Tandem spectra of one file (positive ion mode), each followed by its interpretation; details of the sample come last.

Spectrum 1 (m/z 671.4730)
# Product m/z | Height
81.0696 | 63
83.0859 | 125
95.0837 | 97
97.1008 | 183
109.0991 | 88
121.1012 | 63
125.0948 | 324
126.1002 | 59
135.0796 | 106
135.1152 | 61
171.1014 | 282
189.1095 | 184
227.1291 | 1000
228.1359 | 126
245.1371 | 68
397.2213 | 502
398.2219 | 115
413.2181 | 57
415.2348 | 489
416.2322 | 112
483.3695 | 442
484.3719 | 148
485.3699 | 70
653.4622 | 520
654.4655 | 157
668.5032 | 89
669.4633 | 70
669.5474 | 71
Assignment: Ion formula C37H67O10+; adduct and structure open. A better scan would help confirm this. Elutes at 476 s.

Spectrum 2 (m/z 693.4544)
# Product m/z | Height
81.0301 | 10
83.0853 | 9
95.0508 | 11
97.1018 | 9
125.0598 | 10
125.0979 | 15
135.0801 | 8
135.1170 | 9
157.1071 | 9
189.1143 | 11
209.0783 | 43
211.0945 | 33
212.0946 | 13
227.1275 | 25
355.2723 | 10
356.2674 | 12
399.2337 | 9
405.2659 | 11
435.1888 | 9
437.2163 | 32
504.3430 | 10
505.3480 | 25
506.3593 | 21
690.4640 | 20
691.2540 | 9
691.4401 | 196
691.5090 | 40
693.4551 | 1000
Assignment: Ion formula C37H66NaO10+; adduct and structure open. A better scan would help confirm this. Elutes at 475 s.

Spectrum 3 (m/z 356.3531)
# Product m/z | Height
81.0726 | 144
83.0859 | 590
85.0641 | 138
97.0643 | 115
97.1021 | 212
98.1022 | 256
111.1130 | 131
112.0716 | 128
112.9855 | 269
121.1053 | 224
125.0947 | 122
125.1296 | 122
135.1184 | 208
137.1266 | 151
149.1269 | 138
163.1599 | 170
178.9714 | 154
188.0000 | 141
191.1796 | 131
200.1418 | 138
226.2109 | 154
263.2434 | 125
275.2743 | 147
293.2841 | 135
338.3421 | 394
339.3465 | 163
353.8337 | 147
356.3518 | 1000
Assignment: Ion formula probably C22H46NO2+. Elutes at 491 s.

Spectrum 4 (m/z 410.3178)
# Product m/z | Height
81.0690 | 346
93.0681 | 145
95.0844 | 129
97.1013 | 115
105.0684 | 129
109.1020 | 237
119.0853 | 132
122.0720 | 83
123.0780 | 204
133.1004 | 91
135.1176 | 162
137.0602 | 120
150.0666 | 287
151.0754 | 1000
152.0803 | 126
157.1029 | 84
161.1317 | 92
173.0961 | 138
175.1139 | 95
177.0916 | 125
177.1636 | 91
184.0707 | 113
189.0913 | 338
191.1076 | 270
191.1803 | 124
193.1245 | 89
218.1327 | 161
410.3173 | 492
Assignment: Small ions: 161.1317 C12H17+, 151.0754 C9H11O2+, 133.1004 C10H13+, 119.0853 C9H11+, 97.1013 C7H13+. Elutes at 496 s.

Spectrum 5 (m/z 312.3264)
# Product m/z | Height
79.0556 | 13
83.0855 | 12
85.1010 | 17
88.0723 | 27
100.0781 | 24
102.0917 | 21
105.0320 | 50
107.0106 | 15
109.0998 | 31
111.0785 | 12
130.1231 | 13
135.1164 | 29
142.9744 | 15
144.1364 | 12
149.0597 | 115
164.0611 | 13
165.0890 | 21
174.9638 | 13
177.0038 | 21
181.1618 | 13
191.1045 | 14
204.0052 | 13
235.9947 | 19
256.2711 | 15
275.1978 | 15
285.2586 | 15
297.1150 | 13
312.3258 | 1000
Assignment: Ion formula probably C20H42NO+. A better scan would help confirm this. Elutes at 485 s.

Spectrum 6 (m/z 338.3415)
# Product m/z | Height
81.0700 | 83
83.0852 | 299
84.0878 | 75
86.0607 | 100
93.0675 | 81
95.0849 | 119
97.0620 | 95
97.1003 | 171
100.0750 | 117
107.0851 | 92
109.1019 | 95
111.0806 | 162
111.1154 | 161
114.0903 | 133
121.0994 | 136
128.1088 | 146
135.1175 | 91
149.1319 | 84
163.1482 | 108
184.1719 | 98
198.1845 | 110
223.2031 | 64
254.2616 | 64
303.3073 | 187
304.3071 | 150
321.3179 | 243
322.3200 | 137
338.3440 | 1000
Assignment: Small ions: 111.0806 C7H11O+, 107.0851 C8H11+, 97.1003 C7H13+, 95.0849 C7H11+, 83.0852 C6H11+, 81.0700 C6H9+. Elutes at 488 s.

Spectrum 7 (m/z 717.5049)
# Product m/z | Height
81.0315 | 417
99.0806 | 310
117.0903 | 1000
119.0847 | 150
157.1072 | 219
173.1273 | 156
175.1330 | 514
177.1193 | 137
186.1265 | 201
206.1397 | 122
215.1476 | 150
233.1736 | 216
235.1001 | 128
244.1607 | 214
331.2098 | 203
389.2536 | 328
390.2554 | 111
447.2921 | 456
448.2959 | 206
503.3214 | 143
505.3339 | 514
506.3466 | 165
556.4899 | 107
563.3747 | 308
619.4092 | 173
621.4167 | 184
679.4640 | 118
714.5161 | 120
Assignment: Small ions: 119.0847 C9H11+, 99.0806 C6H11O+. Elutes at 486 s.

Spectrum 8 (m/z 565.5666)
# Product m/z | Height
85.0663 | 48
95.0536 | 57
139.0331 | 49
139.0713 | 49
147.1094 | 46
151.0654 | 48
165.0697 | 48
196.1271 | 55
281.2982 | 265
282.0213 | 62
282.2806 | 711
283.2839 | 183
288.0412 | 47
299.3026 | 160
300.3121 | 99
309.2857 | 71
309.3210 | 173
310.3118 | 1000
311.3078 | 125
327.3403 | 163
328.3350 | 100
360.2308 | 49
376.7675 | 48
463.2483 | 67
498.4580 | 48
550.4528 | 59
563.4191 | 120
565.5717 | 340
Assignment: Ion C36H73N2O2+, likely [M+H]+ of C36H72N2O2; structure open. Elutes at 492 s.

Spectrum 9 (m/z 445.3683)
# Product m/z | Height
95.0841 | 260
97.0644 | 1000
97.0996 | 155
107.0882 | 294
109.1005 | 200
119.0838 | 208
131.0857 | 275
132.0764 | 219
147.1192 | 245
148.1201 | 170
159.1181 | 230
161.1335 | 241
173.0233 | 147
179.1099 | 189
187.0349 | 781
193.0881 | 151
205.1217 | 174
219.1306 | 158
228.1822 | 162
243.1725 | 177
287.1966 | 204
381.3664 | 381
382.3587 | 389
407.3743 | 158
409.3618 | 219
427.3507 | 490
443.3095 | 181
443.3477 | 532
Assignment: Ion formula probably C29H49O3+. Some main peaks are unassigned, so the spectrum may be mixed. Elutes at 485 s.

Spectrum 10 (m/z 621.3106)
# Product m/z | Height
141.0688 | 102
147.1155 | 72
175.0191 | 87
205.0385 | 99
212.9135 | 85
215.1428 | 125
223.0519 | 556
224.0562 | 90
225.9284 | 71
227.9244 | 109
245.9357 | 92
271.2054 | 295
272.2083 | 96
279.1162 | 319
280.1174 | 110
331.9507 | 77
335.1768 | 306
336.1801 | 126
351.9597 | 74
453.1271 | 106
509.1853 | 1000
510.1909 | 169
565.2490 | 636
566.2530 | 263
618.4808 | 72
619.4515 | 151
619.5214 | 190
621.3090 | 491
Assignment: Ion C33H51O7P2+, likely [M+H]+ of C33H50O7P2; structure open. A better scan would help confirm this. Elutes at 493 s.
Annotated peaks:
141.0688: C11H9+
205.0385: C4H15O5P2+
215.1428: C15H19O+
223.0519: C11H12O3P+
271.2054: C19H27O+
279.1162: C22H15+
335.1768: C19H28O3P+
509.1853: C25H35O7P2+
565.2490: C29H43O7P2+ (loss of C4H8)
621.3090: C33H51O7P2+ (precursor)

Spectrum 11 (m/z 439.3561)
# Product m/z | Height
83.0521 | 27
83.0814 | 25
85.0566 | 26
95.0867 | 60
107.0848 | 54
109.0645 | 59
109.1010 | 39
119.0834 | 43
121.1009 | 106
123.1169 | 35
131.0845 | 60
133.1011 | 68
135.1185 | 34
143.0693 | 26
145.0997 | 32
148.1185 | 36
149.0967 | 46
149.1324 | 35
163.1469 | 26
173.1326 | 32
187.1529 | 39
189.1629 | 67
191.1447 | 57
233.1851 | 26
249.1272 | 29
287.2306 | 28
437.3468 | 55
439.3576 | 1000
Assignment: Ion formula C30H47O2+; adduct and structure open. Elutes at 478 s.

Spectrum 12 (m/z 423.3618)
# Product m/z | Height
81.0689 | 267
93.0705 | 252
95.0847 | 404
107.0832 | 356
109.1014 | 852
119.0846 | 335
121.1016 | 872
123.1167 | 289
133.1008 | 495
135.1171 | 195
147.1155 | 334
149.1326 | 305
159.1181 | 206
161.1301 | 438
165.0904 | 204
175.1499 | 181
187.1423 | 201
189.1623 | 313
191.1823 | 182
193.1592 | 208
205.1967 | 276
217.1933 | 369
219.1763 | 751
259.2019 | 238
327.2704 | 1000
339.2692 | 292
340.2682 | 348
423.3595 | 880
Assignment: Ion C30H47O+, likely [M+H]+ of C30H46O; structure open. Elutes at 488 s.

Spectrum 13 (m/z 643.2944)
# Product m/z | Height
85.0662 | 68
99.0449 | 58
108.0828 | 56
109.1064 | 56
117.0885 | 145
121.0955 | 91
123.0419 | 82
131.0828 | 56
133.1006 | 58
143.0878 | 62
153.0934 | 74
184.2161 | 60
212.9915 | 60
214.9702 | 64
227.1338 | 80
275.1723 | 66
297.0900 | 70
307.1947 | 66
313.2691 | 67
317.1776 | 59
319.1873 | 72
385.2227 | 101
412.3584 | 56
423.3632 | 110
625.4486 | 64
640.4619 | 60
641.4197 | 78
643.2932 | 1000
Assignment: Ion formula probably C33H50NaO7P2+. Another ion of the same compound would help confirm this. Elutes at 494 s.

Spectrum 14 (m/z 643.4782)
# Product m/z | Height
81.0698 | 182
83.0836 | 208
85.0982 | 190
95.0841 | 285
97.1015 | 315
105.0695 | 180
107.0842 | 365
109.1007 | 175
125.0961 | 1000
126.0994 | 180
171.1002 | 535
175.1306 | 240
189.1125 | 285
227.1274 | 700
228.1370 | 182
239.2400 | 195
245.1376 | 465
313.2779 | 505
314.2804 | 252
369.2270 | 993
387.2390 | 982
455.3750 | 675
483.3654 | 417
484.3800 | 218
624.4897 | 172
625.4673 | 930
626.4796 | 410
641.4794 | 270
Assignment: Ion formula probably C36H67O9+. Elutes at 481 s.

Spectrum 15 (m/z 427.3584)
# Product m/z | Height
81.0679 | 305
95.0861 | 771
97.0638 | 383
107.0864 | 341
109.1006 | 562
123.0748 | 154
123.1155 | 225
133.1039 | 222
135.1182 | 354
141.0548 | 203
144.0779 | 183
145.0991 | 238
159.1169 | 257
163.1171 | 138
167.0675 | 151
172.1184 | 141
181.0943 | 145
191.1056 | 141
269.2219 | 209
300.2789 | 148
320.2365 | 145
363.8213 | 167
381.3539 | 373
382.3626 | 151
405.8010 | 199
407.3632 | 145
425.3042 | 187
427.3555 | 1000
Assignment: Ion formula probably C29H47O2+. Elutes at 483 s.

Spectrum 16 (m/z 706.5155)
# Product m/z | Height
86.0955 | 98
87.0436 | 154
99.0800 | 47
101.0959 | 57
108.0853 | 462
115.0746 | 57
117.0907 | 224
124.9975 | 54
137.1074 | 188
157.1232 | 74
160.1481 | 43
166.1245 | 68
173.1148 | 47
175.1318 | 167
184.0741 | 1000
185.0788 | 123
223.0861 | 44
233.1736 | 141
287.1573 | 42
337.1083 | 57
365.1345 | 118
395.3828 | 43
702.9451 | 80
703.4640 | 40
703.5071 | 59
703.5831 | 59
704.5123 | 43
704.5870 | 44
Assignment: Small ions: 137.1074 C8H13N2+, 117.0907 C6H13O2+, 101.0959 C6H13O+, 87.0436 C4H7O2+. Elutes at 485 s.

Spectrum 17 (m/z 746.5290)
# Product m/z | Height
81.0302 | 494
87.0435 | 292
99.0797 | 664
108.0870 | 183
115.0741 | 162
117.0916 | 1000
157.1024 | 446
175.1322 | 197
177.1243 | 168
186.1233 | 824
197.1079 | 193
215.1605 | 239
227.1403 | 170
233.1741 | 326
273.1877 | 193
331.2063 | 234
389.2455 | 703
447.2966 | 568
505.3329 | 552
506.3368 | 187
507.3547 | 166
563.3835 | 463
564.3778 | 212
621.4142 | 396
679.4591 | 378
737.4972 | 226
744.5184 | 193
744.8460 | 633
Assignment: Small ions: 87.0435 C4H7O2+. Elutes at 496 s.

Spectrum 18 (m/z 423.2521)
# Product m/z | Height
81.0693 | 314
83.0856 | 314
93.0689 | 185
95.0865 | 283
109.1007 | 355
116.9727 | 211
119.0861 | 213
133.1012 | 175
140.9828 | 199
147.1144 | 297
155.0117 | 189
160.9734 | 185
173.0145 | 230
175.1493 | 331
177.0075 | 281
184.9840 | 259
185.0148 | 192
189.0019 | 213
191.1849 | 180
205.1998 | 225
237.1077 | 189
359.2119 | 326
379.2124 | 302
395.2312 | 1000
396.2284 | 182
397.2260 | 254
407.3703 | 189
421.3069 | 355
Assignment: Small ions: 133.1012 C10H13+, 109.1007 C8H13+, 83.0856 C6H11+, 81.0693 C6H9+. Elutes at 475 s.

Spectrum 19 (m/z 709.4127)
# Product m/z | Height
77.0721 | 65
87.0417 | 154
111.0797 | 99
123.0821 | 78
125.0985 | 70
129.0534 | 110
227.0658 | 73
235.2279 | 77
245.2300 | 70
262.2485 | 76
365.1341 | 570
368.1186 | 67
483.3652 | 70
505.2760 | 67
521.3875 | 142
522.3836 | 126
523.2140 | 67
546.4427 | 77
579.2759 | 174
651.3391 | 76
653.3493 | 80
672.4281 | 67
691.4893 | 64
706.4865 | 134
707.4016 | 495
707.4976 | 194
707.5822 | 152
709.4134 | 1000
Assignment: Precursor loses C4H8 to 653.3493. Elutes at 494 s.

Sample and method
Sample origin: Homo sapiens
Mass spectrometer: maXis
Preparation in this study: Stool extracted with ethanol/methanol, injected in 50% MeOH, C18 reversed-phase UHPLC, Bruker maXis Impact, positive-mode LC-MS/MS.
Material: stool
Extract: ethanol extraction
Recent antibiotic use: <1 month
Data set: CMI - UVA Fecal Metabolomics 10.11.2018
Keywords: CMI, GNPS, Fecal, Metabolomics
